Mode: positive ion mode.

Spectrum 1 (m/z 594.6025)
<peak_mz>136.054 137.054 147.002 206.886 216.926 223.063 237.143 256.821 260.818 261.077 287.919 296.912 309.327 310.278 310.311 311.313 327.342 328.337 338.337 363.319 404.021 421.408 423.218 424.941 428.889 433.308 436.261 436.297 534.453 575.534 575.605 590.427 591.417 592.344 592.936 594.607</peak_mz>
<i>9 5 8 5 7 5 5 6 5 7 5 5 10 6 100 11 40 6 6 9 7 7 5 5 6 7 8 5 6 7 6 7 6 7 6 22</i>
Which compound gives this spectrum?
Ion formula probably C38H77N2O2+. What was isolated is the M+1 isotope of that ion. (p = 0.62). Retention 381 s.

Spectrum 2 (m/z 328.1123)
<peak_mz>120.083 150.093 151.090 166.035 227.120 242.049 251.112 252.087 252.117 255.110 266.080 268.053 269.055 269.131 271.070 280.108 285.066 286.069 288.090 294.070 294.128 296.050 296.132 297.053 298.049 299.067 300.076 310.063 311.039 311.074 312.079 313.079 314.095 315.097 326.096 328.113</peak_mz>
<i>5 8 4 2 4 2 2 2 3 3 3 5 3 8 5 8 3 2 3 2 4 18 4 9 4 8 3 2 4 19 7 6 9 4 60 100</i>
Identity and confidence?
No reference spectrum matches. Formula candidates: C17H18N3O2S+ (54% of fragment height). Mass differences fit CH4S to 280.108. Retention 449 s.

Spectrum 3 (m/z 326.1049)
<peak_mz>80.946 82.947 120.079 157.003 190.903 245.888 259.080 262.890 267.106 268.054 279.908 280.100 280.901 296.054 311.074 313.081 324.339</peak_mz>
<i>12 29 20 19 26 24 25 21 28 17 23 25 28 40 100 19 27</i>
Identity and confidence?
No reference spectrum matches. Formula candidates: C18H16NO5+ (29% of fragment height). Mass differences fit CH2O2 to 280.100. Retention 363 s.

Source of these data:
Species: Homo sapiens
Instrument: maXis
Run type: standard
Dataset: DrugMetabolism
MassIVE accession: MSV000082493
